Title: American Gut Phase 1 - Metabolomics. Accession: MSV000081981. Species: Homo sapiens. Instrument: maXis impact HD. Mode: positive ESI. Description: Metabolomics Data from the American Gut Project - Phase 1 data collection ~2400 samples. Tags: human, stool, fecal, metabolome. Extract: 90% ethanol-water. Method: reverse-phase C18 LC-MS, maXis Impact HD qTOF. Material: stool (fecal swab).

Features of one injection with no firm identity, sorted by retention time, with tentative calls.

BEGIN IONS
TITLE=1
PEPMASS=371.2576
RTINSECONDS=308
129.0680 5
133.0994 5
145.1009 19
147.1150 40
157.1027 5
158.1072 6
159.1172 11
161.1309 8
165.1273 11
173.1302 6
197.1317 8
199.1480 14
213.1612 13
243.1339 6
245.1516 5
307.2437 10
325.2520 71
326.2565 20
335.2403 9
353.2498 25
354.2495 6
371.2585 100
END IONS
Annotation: Composition C24H35O3+; not identified further. A better scan would help confirm this. (p = 0.97)

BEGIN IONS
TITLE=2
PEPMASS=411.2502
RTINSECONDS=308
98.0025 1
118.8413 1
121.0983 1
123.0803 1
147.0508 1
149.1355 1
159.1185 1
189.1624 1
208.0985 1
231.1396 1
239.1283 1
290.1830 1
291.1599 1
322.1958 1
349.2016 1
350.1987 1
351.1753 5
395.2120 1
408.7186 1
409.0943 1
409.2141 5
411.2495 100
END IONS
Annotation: Tentative composition C24H36NaO4+. A better scan would help confirm this.

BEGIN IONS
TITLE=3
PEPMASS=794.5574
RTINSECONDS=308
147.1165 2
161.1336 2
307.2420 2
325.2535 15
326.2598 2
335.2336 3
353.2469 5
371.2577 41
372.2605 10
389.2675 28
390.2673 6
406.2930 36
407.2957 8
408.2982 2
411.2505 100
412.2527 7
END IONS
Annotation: Tentative composition C48H76NO8+. Another ion of the same compound would help confirm this. (p = 0.88)

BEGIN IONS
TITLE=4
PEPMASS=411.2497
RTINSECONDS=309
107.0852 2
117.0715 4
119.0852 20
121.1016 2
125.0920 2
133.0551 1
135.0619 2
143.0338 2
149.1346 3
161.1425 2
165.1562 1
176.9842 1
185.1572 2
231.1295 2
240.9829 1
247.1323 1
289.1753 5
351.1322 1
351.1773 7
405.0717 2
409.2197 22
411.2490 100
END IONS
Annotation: Tentative composition C24H36NaO4+. A better scan would help confirm this.

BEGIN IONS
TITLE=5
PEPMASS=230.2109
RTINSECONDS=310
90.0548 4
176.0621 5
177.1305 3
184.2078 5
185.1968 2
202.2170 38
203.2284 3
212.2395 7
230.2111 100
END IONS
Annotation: Fragments: 202.2170 C12H28NO+, 90.0548 C3H8NO2+. Composition C13H28NO2+; not identified further. (p = 0.98).
Possible structures (probability): Decyl acrylate, C=CC(=O)OCCCCCCCCCC as [M+NH4]+ (0.20); 2-(dipentylamino)ethyl formate, CCCCCN(CCCCC)CCOC=O as [M+H]+ (0.04); not listed (0.76)

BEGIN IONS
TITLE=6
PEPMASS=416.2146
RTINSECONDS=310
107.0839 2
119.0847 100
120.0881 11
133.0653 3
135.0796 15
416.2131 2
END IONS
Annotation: Tentative composition C17H30N5O7+. The call may need more than this one scan. (p = 0.56)

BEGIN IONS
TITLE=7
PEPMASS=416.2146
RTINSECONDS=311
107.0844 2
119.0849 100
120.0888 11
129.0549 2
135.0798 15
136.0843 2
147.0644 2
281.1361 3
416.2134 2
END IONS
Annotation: Tentative composition C17H30N5O7+. The call may need more than this one scan. (p = 0.54)

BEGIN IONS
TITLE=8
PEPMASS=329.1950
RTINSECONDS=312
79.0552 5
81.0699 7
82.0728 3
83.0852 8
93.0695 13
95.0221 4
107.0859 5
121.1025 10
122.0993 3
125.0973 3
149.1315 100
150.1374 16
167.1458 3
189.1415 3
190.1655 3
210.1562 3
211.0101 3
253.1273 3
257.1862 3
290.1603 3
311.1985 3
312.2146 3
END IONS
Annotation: Ion C17H29O6+, likely [M+H]+ of C17H28O6; structure open. A better scan would help confirm this. (p = 0.88)
